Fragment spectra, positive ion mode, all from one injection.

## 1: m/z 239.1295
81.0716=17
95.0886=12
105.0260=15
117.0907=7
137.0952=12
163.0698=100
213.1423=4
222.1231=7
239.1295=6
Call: The ion is C13H19O4+. A better scan would help confirm this. Much of the strong signal is not assigned to this ion. RT = 5.5 min

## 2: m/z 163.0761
105.0135=16
105.0341=32 <C7H5O+ (C3H6O lost)>
105.0742=3
163.0758=100 <C10H11O2+ precursor>
Call: Ion formula probably C10H11O2+. Estimated probability 0.52. RT = 5.5 min.
Chance of each structure for C10H10O2 [M+H]+: [6-(2-methoxyethenyl)cyclohexa-2,4-dien-1-ylidene]methanone, COC=CC1C=CC=CC1=C=O (30%); Benzoylacetone, CC(=O)CC(=O)c1ccccc1 (4%); not listed (66%)

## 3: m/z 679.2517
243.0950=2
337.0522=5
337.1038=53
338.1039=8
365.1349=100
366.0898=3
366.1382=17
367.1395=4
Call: Likely formula C19H20O5 ([2M+Na]+, ion C38H40NaO10+). Another ion of the same compound would help confirm this. Estimated probability 0.79. RT = 5.6 min

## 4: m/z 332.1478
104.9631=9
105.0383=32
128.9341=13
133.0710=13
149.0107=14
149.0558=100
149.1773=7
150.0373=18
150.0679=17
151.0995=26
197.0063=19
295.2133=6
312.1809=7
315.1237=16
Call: Ion formula probably C18H22NO5+. A better scan would help confirm this. Much of the strong signal is not assigned to this ion. RT = 5.6 min

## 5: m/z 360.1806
91.8872=8
105.0273=24
162.9983=20
163.0771=100 <C10H11O2+ (C10H15NO3 lost)>
164.0770=27
234.0558=10
255.0720=6
283.0898=9
321.1490=8
321.2050=8
331.1865=7
345.1985=10
Call: [M+NH4]+ of C20H22O5; a weak lead is Di(propylene glycol) dibenzoate, CC(COCC(C)OC(=O)c1ccccc1)OC(=O)c1ccccc1 or something close to it. A better scan would help confirm this. Estimated probability 0.60. RT = 5.6 min.
Chance of each structure for C20H22O5 [M+NH4]+: Di(propylene glycol) dibenzoate, CC(COCC(C)OC(=O)c1ccccc1)OC(=O)c1ccccc1 (26%); 2-(2-benzoyloxypropoxy)propyl benzoate, CC(COC(=O)c1ccccc1)OCC(C)OC(=O)c1ccccc1 (9%); 2-(1-benzoyloxypropan-2-yloxy)propyl benzoate, CC(COC(=O)c1ccccc1)OC(C)COC(=O)c1ccccc1 (8%); 3-(3-benzoyloxypropoxy)propyl benzoate, O=C(OCCCOCCCOC(=O)c1ccccc1)c1ccccc1 (6%); not listed (51%)

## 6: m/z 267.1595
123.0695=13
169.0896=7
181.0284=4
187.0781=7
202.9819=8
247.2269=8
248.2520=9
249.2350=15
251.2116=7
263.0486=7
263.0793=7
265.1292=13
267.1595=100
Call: Ion formula probably C15H23O4+. A better scan would help confirm this. RT = 5.7 min

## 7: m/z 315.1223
105.0347=12 <C7H5O+ benzoyl>
149.0603=100 <C9H9O2+ (C9H10O3 lost)>
150.0602=10
181.0743=2
217.1676=2
225.1139=2
255.2216=3
281.1666=3
313.1743=3
Call: Likely Diethylene glycol dibenzoate, O=C(OCCOCCOC(=O)c1ccccc1)c1ccccc1 (C18H18O5, [M+H]+). Estimated probability 0.84. RT = 5.9 min.
Chance of each structure for C18H18O5 [M+H]+: Diethylene glycol dibenzoate, O=C(OCCOCCOC(=O)c1ccccc1)c1ccccc1 (84%); not listed (16%)

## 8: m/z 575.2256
233.0713=8
233.2295=3
234.0707=4
235.0945=5
259.0555=5
259.0825=4 <C11H15O7+>
260.0856=4
261.1087=48 <C13H18NaO4+>
262.0689=5
262.0972=10
263.1137=4
292.1812=4
293.7751=5
336.9736=6
337.0323=5
337.1043=88
337.9995=5
338.1093=30
339.1160=12
339.2146=4
343.2097=4
365.0123=3
365.0482=7
365.1354=100
366.0275=5
366.0848=5
366.1201=9
366.1427=15
367.0091=4
367.1309=4
387.3710=4
459.1018=3
469.0500=4
494.1043=4
532.0717=7
540.8178=3
Call: Likely formula C31H36O9 ([M+Na]+, ion C31H36NaO9+). A better scan would help confirm this. Estimated probability 0.74. RT = 5.9 min

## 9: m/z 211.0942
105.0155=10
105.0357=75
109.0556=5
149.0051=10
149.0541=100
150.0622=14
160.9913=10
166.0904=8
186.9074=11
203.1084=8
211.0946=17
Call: The ion is C11H15O4+. A better scan would help confirm this. Much of the strong signal is not assigned to this ion. RT = 6.0 min

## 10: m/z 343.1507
91.0573=4
105.0119=7
105.0335=35 <C7H5O+>
163.0220=5
163.0755=100 <C10H11O2+ (C10H12O3 lost)>
164.0673=12
165.0906=5 <C10H13O2+ (C10H10O3 lost)>
199.0261=6
203.0968=4
285.3028=4
331.2125=4
341.2453=5
Call: Likely Di(propylene glycol) dibenzoate, CC(COCC(C)OC(=O)c1ccccc1)OC(=O)c1ccccc1 or a close isomer (C20H22O5, [M+H]+). Class: Benzene and substituted derivatives. Estimated probability 0.84. RT = 6.0 min.
Chance of each structure for C20H22O5 [M+H]+: Di(propylene glycol) dibenzoate, CC(COCC(C)OC(=O)c1ccccc1)OC(=O)c1ccccc1 (25%); 2-(2-benzoyloxypropoxy)propyl benzoate, CC(COC(=O)c1ccccc1)OCC(C)OC(=O)c1ccccc1 (10%); 3-(3-benzoyloxypropoxy)propyl benzoate, O=C(OCCCOCCCOC(=O)c1ccccc1)c1ccccc1 (9%); 2-(1-benzoyloxypropan-2-yloxy)propyl benzoate, CC(COC(=O)c1ccccc1)OC(C)COC(=O)c1ccccc1 (8%); not listed (48%)

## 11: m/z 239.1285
117.0950=18
163.0751=100 <C10H11O2+ (C3H8O2 lost)>
163.1171=4
163.1899=5
164.0733=16
203.0838=13
221.1170=8 <C13H17O3+ (H2O lost)>
Call: Ion formula probably C13H19O4+. Estimated probability 0.59. RT = 6.1 min

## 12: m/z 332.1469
105.0280=11
149.0589=100 <C9H9O2+ (C9H13NO3 lost)>
151.0879=13
197.0283=12
225.0966=8
231.0732=9
250.9993=7
315.1308=9
318.0380=4
329.2015=7
Call: The ion is C18H22NO5+. A better scan would help confirm this. Estimated probability 0.96. RT = 6.1 min.
Chance of each structure for C18H18O5 [M+NH4]+: Diethylene glycol dibenzoate, O=C(OCCOCCOC(=O)c1ccccc1)c1ccccc1 (30%); not listed (70%)

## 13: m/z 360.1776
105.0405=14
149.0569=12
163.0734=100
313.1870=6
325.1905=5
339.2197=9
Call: The ion is C20H26NO5+. A better scan would help confirm this. Much of the strong signal is not assigned to this ion. RT = 6.3 min

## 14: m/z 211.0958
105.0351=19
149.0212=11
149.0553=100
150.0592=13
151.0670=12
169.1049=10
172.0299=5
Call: The ion is C11H15O4+. A better scan would help confirm this. Much of the strong signal is not assigned to this ion. RT = 6.6 min

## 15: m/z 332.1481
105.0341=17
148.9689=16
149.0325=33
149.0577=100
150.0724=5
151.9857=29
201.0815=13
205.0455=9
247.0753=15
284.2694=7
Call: The ion is C18H22NO5+. A better scan would help confirm this. Much of the strong signal is not assigned to this ion. RT = 6.6 min

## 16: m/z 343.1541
105.0350=24 <C7H5O+>
163.0762=100 <C10H11O2+ (C10H12O3 lost)>
164.0731=19
324.1784=6
341.1653=4
341.2470=5
341.2707=6
Call: Tentatively Di(propylene glycol) dibenzoate, CC(COCC(C)OC(=O)c1ccccc1)OC(=O)c1ccccc1 (C20H22O5, [M+H]+). Class: Benzene and substituted derivatives. Estimated probability 0.59. RT = 6.6 min.
Chance of each structure for C20H22O5 [M+H]+: Di(propylene glycol) dibenzoate, CC(COCC(C)OC(=O)c1ccccc1)OC(=O)c1ccccc1 (59%); 2-(2-benzoyloxypropoxy)propyl benzoate, CC(COC(=O)c1ccccc1)OCC(C)OC(=O)c1ccccc1 (11%); 3-(3-benzoyloxypropoxy)propyl benzoate, O=C(OCCCOCCCOC(=O)c1ccccc1)c1ccccc1 (10%); 2-(1-benzoyloxypropan-2-yloxy)propyl benzoate, CC(COC(=O)c1ccccc1)OC(C)COC(=O)c1ccccc1 (9%); not listed (11%)

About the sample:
Instrument: maXis
Study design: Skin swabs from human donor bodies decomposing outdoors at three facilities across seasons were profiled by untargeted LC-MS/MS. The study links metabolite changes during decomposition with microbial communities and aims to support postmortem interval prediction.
Sample metadata: method: reverse phase C18, positive ESI, maXis II; run type: blank
Title: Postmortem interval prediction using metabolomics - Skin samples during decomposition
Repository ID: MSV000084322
